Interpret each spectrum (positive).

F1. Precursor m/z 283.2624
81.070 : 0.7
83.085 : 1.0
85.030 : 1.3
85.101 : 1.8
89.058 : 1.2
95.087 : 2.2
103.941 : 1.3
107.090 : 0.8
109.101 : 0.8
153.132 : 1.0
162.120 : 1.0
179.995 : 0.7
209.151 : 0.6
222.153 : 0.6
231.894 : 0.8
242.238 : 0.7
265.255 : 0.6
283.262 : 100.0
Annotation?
Ion formula probably C18H35O2+. Eluted at 7.5 min.

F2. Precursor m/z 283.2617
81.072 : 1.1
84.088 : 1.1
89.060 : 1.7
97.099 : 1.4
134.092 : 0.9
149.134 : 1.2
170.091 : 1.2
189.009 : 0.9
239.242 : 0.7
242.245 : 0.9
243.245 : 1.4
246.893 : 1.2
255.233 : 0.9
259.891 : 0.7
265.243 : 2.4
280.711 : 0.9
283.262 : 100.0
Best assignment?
Ion formula probably C18H35O2+. A better scan would help confirm this. Eluted at 7.5 min.

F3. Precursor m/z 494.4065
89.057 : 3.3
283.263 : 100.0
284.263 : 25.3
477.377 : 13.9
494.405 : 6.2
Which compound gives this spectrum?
Composition C26H56NO7+; not identified further. Much of the strong signal is not assigned to this ion. Eluted at 7.5 min.

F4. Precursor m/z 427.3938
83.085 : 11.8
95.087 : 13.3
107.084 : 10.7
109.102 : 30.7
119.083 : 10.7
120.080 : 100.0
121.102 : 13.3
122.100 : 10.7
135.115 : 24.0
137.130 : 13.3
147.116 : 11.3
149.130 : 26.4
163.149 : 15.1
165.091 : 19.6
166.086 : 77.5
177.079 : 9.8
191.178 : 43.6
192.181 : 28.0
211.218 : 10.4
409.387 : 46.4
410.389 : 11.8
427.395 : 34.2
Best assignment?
Low-mass fragments fit 165.091 C10H13O2+, 147.116 C11H15+, 120.080 C8H10N+, 109.102 C8H13+, 83.085 C6H11+. Possible markers: 120.080 (phenylalanine immonium). Eluted at 7.6 min.

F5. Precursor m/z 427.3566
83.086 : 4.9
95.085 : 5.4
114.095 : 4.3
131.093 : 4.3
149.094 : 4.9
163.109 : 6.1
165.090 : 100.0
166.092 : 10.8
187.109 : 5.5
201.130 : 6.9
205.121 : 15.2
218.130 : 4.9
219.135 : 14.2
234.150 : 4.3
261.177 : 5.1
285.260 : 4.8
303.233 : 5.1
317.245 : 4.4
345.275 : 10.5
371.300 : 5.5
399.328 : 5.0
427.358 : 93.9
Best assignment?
Ion C29H47O2+, likely [M+H]+ of C29H46O2; structure open. Class: Prenol lipids. Estimated probability 0.86. Eluted at 7.4 min.
Peaks: 83.086 = C6H11+ | 95.085 = C7H11+ | 165.090 = C10H13O2+ | 205.121 = C13H17O2+ | 219.135 = C14H19O2+ | 317.245 = C21H33O2+ | 345.275 = C23H37O2+ | 427.358 = C29H47O2+ precursor
Candidates for C29H46O2 [M+H]+, with the chance of each: CC(C)=CCCC(C)=CCCC(C)CCCC1(C)CCc2c(C)c(O)c(C)c(C)c2O1, p=0.31 | Cc1c(C)c2c(c(C)c1O)CCC(C)(CCCC(C)CC=CC(C)C=CCC(C)C)O2, p=0.16 | C=CC(C(C)CCC=C(C)CCCC(C)C)C1(C)CCc2c(C)c(O)c(C)c(C)c2O1, p=0.09 | none of these, p=0.44

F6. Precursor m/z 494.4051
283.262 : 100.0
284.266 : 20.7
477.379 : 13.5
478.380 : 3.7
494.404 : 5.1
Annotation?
Composition C26H56NO7+; not identified further. Much of the strong signal is not assigned to this ion. Eluted at 7.5 min.

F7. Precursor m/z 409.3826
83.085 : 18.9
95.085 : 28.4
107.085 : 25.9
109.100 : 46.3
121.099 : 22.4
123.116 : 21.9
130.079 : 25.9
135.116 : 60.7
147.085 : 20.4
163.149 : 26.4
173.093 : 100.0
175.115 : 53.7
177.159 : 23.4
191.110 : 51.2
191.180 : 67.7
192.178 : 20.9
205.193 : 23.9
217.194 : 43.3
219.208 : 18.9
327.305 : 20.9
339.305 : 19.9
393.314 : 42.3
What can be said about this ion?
Ion formula probably C30H49+. Much of the strong signal is not assigned to this ion. Eluted at 7.6 min.

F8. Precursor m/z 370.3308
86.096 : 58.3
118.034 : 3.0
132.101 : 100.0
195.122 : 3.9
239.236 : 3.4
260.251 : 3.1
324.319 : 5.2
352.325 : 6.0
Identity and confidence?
Composition C22H44NO3+; not identified further. A better scan would help confirm this. Estimated probability 0.98. Eluted at 7.5 min.
Peaks: 86.096 = C5H12N+ | 132.101 = C6H14NO2+

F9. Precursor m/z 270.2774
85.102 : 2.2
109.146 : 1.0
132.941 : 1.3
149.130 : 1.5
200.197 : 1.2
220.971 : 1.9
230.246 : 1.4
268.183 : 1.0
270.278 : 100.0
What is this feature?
Ion formula probably C17H36NO+. Eluted at 7.6 min.

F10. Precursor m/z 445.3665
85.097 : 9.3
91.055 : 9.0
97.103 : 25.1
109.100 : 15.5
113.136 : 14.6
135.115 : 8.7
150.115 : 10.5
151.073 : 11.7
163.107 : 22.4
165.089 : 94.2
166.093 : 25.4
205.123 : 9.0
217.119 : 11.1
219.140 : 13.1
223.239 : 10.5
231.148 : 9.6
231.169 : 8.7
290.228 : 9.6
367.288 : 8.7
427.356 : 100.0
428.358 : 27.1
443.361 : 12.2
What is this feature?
Composition C29H49O3+; not identified further. Much of the strong signal is not assigned to this ion. Eluted at 7.4 min.

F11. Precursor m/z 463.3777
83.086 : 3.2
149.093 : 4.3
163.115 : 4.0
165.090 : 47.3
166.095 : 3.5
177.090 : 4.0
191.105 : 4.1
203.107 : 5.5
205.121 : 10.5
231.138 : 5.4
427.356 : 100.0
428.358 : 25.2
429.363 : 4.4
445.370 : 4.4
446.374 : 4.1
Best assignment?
[M+H]+ of C29H50O4; a weak lead is Cc1c(C)c2c(c(C)c1O)CCC(C)(CCCC(C)CCCC(C)(O)CCCC(C)(C)O)O2 or something close to it. Class: Prenol lipids. Estimated probability 0.51. Eluted at 7.4 min.
Peaks: 165.090 = C10H13O2+ | 177.090 = C11H13O2+ | 191.105 = C12H15O2+ | 203.107 = C13H15O2+ | 205.121 = C13H17O2+ | 427.356 = C29H47O2+
Candidates for C29H50O4 [M+H]+, with the chance of each: Cc1c(C)c2c(c(C)c1O)CCC(C)(CCCC(C)CCCC(C)(O)CCCC(C)(C)O)O2, p=0.37 | CC1=C(C)C(=O)C(CCC(C)(O)CCCC(C)CCCC(C)CCCC(C)(C)O)=C(C)C1=O, p=0.10 | Cc1c(C)c2c(c(C)c1O)CCC(C)(CCCC(C)CC(O)CC(C)CCCC(C)(C)O)O2, p=0.09 | Cc1c(C)c2c(c(C)c1O)CC(O)C(C)(CCCC(C)CCCC(C)CCCC(C)CO)O2 (in silico), p=0.04 | none of these, p=0.40

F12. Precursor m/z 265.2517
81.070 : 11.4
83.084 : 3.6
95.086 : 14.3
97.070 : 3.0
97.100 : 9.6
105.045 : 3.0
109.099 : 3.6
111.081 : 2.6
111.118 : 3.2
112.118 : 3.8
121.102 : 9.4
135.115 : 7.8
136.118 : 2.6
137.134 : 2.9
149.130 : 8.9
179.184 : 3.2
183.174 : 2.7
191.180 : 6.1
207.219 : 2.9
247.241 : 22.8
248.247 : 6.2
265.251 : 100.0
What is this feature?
Ion C18H33O+, likely [M+H-H2O]+ of C18H34O2; structure open. Class: Fatty Acyls. Estimated probability 0.78. Eluted at 7.7 min.
Peaks: 81.070 = C6H9+ | 83.084 = C6H11+ | 95.086 = C7H11+ | 97.100 = C7H13+ | 121.102 = C9H13+ | 135.115 = C10H15+ | 149.130 = C11H17+ | 183.174 = C12H23O+ | 247.241 = C18H31+ | 265.251 = C18H33O+ precursor

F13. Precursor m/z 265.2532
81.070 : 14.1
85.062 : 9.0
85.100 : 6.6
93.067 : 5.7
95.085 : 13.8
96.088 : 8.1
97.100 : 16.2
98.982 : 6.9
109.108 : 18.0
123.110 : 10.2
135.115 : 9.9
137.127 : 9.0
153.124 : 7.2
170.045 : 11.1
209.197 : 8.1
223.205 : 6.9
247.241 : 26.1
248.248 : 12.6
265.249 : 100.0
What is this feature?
Ion formula probably C18H33O+. Estimated probability 0.79. Eluted at 7.6 min.
Peaks: 81.070 = C6H9+ | 85.100 = C6H13+ | 95.085 = C7H11+ | 97.100 = C7H13+ | 135.115 = C10H15+ | 223.205 = C15H27O+ | 247.241 = C18H31+ | 265.249 = C18H33O+ precursor

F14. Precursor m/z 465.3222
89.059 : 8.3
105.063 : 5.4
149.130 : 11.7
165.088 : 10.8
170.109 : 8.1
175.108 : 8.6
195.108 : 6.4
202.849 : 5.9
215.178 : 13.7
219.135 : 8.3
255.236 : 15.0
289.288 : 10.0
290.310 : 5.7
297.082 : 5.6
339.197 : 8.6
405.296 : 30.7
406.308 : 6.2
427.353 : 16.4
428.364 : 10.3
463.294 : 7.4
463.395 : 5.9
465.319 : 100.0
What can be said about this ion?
Ion formula probably C27H45O6+. A better scan would help confirm this. Eluted at 7.6 min.

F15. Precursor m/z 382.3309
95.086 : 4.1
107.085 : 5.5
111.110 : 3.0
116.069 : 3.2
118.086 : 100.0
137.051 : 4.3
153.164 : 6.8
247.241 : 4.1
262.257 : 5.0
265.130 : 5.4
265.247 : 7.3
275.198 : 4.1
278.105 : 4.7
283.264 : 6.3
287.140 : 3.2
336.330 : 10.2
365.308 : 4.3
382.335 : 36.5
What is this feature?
Tentatively the lipid FA 18:1 amide of valine (C23H43NO3, [M+H]+). A better scan would help confirm this. Estimated probability 0.69. Eluted at 7.4 min.
Peaks: 95.086 = C7H11+ | 107.085 = C8H11+ | 118.086 = C5H12NO2+ | 153.164 = C11H21+ | 247.241 = C18H31+

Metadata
Organism: Homo sapiens
Instrument: maXis
Preparation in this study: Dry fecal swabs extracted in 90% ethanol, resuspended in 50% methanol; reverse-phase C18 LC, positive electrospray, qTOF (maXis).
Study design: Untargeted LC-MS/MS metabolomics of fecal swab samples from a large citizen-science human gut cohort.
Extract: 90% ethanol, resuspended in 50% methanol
Clinical group: healthy
Material: feces
Title: AmericanGut3K dataset
